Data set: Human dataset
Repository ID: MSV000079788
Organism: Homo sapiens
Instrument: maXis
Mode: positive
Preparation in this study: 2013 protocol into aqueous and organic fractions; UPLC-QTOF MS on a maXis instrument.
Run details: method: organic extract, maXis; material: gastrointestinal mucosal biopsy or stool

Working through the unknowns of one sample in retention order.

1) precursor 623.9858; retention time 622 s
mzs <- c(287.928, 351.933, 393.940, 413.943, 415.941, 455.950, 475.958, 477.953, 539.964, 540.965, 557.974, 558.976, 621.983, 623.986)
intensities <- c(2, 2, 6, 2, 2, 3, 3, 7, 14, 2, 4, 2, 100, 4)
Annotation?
Reads as inorganic or metal-containing ion. Confidence 0.80.

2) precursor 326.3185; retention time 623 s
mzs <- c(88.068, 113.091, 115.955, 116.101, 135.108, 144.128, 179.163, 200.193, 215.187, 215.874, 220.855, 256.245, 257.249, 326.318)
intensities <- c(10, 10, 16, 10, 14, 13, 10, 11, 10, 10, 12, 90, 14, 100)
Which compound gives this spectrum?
No confident formula. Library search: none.

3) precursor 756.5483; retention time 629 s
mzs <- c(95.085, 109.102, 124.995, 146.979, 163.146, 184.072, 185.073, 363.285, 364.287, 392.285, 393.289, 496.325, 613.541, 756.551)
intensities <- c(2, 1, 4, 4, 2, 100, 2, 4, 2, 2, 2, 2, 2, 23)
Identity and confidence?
Ion formula probably C42H79NO8P+. This scan alone may not settle the call.

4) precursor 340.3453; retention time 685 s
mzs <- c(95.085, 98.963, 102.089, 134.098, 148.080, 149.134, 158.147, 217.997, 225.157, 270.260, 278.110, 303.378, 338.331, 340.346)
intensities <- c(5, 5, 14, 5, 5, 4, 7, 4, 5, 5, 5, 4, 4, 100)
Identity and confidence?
By mass alone: 95.085 C7H11+. No confident formula. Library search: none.

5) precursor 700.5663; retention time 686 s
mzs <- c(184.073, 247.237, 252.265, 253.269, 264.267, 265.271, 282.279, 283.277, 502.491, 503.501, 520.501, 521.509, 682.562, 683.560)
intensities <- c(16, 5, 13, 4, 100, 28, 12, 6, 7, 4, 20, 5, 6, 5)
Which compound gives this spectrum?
Ion formula probably C40H78NO8+. This scan alone may not settle the call.

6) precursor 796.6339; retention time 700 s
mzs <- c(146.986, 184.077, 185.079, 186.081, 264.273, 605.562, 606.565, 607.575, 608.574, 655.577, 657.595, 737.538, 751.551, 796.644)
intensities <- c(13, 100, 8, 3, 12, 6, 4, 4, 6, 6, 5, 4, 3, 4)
ion <- c(NA, NA, NA, NA, NA, NA, NA, "C38H75N2O3+", NA, NA, NA, NA, NA, NA)
Which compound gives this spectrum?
Ion formula probably C45H87N3O6P+. Confidence 0.56.

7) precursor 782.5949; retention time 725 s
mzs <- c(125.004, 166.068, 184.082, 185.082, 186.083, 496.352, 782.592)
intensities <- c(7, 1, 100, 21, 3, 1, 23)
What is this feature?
Ion formula probably C45H83NO7P+. What was isolated is the M+2 isotope of that ion.

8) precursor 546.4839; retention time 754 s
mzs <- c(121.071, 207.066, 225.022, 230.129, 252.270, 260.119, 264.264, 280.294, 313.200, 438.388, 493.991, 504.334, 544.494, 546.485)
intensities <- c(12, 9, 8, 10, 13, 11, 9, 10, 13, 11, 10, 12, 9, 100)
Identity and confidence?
Ion formula C33H65NNaO3+; adduct and structure open. This ion alone may not settle the call.

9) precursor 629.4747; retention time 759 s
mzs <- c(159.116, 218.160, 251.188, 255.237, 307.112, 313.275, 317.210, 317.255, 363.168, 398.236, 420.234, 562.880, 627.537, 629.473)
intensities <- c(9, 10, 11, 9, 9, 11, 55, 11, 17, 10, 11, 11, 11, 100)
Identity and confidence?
Ion formula probably C37H66NaO6+.

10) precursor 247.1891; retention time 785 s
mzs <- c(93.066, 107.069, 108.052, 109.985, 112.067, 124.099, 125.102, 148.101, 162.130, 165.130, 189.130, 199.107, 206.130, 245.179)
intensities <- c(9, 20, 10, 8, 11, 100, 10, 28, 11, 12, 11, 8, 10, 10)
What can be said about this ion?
Possibly a dimer of the ion at 124.099. No confident formula. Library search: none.
